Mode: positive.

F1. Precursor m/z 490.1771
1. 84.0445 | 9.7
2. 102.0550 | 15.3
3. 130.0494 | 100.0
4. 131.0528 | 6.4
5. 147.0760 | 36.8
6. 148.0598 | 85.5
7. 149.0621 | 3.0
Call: Probably not a sample metabolite as such: magnesium adduct ion, MgC17H30N4O11+. (p = 0.56). Observed at 0.3 min.

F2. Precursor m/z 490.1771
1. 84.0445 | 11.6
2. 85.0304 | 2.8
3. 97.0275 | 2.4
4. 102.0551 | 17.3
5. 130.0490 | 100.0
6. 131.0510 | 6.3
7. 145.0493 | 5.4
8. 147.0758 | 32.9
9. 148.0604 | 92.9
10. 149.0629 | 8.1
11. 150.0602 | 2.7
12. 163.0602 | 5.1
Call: Probably not a sample metabolite as such: magnesium adduct ion, MgC17H30N4O11+. (p = 0.56). Observed at 0.4 min.

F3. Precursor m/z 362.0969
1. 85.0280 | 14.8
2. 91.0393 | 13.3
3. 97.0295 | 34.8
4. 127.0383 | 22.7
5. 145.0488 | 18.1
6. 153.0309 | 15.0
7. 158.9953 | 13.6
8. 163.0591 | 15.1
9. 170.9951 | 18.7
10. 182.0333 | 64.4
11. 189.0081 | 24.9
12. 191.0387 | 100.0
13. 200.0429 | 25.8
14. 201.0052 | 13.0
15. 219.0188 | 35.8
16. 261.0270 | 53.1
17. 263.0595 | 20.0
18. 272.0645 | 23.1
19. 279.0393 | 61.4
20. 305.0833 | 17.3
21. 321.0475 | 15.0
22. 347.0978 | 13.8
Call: Mass differences fit C6H10O5 to 200.0429, C6H12O6 to 182.0333. Low-mass fragments fit 91.0393 C3H7O3+, 85.0280 C4H5O2+. No formula scored well. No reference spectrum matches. Observed at 0.4 min.

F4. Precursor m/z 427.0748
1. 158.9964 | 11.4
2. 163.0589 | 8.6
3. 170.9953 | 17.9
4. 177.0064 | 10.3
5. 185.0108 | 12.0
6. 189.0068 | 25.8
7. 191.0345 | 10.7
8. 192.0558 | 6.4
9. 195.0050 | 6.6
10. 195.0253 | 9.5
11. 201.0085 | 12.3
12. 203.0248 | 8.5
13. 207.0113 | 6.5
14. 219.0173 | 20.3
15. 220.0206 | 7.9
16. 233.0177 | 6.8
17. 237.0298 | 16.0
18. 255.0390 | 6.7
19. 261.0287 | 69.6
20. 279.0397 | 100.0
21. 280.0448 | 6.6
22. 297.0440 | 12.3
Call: Tentative formulas, best first: C16H19N4O6S2+ (score 0.09, explains 100%). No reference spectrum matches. Observed at 0.6 min.

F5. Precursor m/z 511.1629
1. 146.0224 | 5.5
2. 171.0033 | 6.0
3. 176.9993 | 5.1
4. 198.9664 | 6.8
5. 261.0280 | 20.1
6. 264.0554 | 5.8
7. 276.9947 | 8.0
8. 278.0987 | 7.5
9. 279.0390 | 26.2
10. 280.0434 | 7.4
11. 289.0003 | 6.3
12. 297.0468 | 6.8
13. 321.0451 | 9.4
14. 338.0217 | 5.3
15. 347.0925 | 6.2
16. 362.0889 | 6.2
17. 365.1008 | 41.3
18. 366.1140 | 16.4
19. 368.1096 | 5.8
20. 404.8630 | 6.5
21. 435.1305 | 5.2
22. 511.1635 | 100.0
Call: Composition C18H32NaO15+; not identified further. A better scan would help confirm this. Observed at 0.7 min.

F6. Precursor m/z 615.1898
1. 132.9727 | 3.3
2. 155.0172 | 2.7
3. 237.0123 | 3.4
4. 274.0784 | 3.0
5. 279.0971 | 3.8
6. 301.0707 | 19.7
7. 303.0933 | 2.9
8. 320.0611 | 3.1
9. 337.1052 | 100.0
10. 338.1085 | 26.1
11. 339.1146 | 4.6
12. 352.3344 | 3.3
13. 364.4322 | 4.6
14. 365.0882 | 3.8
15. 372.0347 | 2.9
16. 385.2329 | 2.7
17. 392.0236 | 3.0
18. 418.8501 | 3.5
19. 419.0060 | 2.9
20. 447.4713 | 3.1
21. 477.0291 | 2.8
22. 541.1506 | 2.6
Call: No formula scored well. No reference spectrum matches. Observed at 2.5 min.

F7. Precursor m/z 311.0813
1. 92.0499 | 10.9 <C6H6N+ (piece *c1ccc(N)cc1)>
2. 108.0446 | 29.2 <C6H6NO+>
3. 109.0483 | 3.2
4. 141.0513 | 5.6
5. 154.0609 | 17.1 <C6H8N3O2+ (piece *Nc1cc(OC)nc(OC)n1)>
6. 155.0676 | 6.6
7. 156.0119 | 20.9 <C6H6NO2S+ (piece *S(=O)(=O)c1ccc(N)cc1)>
8. 156.0763 | 100.0 <C6H10N3O2+ (piece *Nc1cc(OC)nc(OC)n1)>
9. 157.0166 | 4.2
10. 157.0464 | 6.3
11. 157.0805 | 7.3
12. 173.0581 | 10.1 <C9H7N3O+•>
13. 218.0225 | 7.5 <C6H8N3O4S+ (piece *S(=O)(=O)Nc1cc(OC)nc(OC)n1)>
14. 219.0274 | 2.6
15. 230.0800 | 5.4
16. 231.0788 | 2.2
17. 236.0324 | 2.9
18. 245.1029 | 16.0 <C12H13N4O2+ (H2O2S lost)>
19. 246.1083 | 6.6
20. 311.0825 | 19.0 <C12H15N4O4S+ (precursor)>
Call: Likely Sulfadimethoxine, COc1cc(NS(=O)(=O)c2ccc(N)cc2)nc(OC)n1 (C12H14N4O4S, [M+H]+). (p = 0.78). Observed at 3.8 min.
Candidates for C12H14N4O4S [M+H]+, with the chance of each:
  0.78 Sulfadimethoxine, COc1cc(NS(=O)(=O)c2ccc(N)cc2)nc(OC)n1
  0.09 sulphamoprine, COc1cc(OC)nc(NS(=O)(=O)c2ccc(N)cc2)n1
  0.05 Sulfadoxine, COc1ncnc(NS(=O)(=O)c2ccc(N)cc2)c1OC
  0.08 not listed

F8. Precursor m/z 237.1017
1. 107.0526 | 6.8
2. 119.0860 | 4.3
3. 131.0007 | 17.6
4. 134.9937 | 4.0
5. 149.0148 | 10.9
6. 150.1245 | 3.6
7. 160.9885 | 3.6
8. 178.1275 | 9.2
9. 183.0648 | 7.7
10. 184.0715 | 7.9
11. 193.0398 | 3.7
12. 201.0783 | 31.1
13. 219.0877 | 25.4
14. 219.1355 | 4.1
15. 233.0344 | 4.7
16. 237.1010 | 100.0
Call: Best ion formula, uncertain: C15H13N2O+. A better scan would help confirm this. Observed at 5.2 min.

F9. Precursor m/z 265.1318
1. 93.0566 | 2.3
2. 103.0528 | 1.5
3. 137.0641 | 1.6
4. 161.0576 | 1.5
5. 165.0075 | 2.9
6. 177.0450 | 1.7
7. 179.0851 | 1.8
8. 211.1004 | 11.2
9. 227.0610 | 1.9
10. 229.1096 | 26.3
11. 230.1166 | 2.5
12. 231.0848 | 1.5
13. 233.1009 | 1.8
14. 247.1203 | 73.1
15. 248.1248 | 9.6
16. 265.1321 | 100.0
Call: Best ion formula, uncertain: C17H17N2O+. A better scan would help confirm this. Observed at 6.1 min.

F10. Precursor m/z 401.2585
1. 172.9454 | 9.5
2. 173.0574 | 6.3
3. 184.0729 | 6.2
4. 187.9407 | 6.2
5. 190.9734 | 7.9
6. 191.1678 | 6.8
7. 195.0173 | 7.2
8. 197.0151 | 6.0
9. 211.0999 | 7.3
10. 229.1123 | 11.2
11. 229.9042 | 5.9
12. 231.0909 | 6.1 <C16H11N2+>
13. 247.1229 | 100.0 <C17H15N2+>
14. 249.1487 | 7.9
15. 258.0943 | 6.6
16. 265.1315 | 80.0
17. 283.1428 | 8.1
18. 294.9868 | 6.4
19. 309.1744 | 6.3
20. 317.1567 | 7.7
21. 331.9643 | 6.2
22. 395.1239 | 5.8
Call: Best ion formula, uncertain: C27H33N2O+. (p = 0.54). Observed at 6.2 min.

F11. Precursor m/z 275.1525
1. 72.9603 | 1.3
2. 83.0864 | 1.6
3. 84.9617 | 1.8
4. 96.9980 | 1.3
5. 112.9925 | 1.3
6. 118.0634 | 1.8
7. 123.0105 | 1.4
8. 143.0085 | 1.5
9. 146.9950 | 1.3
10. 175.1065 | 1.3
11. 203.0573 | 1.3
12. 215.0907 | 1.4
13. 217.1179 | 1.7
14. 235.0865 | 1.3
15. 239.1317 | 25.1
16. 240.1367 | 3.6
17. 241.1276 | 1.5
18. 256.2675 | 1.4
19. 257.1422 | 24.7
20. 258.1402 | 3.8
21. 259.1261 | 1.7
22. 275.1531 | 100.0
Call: Mass differences fit H2O to 257.1422, 2 H2O to 239.1317. No formula scored well. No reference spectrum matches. Observed at 7.0 min.

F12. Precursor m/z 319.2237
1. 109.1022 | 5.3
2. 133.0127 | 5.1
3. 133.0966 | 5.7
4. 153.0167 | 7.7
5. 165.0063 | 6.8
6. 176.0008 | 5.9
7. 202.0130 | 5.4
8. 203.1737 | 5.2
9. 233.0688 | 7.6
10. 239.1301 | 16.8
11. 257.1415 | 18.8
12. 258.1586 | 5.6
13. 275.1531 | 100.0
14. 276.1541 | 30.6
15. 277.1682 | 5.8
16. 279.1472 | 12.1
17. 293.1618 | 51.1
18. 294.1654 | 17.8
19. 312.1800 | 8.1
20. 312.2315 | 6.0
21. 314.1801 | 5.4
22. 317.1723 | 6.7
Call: Composition C18H32NaO3+; not identified further. This ion alone may not settle the call. Much of the strong signal is not assigned to this ion. Observed at 7.0 min.

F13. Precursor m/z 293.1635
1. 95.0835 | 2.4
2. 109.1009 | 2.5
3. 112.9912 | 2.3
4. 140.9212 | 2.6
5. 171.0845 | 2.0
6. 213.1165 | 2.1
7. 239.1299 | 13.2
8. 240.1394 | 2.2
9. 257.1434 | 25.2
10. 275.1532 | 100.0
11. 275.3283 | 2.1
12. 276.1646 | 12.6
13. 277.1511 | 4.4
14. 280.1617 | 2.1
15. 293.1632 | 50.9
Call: Mass differences fit H2O to 275.1532. Tentative formulas, best first: C19H21N2O+ (score 0.83, explains 39%). Top candidate: [M+H]+ of C19H20N2O. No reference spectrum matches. Observed at 7.0 min.

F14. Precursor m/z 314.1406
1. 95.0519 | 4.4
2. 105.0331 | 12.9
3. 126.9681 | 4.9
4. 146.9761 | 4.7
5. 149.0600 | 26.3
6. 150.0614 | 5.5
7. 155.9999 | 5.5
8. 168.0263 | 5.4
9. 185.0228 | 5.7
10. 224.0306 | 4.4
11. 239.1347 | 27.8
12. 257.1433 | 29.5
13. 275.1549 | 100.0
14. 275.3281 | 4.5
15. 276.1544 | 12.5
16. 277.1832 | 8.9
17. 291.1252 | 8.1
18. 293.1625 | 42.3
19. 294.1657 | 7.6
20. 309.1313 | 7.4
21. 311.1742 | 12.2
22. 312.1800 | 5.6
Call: Best ion formula, uncertain: C18H20NO4+. A better scan would help confirm this. Much of the strong signal is not assigned to this ion. Observed at 7.1 min.

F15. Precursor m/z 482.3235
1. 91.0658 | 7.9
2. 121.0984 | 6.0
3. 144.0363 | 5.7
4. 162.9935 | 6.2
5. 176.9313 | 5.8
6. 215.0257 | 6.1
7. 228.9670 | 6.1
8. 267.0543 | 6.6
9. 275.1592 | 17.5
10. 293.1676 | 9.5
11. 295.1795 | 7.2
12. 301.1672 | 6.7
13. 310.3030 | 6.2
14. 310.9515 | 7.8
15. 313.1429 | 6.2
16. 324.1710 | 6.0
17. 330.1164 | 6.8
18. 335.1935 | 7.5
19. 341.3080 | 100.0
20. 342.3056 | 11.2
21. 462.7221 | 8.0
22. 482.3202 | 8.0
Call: Composition C23H49NO7P+; not identified further. This ion alone may not settle the call. Observed at 7.1 min.

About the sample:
Sample origin: Homo sapiens
MS platform: maXis
This injection: method: positive ESI, C18 RP-UPLC, maXis Impact, 5 uL injection; clinical group: healthy; extract: methanol-water (4:1); material: breast milk
Tags: breast milk, GNPS, SEED CMI
